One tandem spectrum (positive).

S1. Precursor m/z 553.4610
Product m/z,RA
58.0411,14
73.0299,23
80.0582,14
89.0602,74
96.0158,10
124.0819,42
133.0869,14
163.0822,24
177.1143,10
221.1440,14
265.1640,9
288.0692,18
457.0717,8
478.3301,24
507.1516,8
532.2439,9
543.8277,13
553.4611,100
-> The ion is C35H62NaO3+. This ion alone may not settle the call. Eluted at 15.4 min.

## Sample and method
Organism: Mus musculus
Acquired on: 6545 Q-TOF LC/MS
Preparation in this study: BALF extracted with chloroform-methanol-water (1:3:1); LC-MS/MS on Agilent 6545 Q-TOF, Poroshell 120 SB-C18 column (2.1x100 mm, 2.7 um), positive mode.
Sample: material: bronchoalveolar lavage fluid; latitude and longitude as deposited: 40.00 N, 83.02 W; health: ARDS model; extract: chloroform-methanol-water (1:3:1); treatment: sham (no EV treatment)
Study: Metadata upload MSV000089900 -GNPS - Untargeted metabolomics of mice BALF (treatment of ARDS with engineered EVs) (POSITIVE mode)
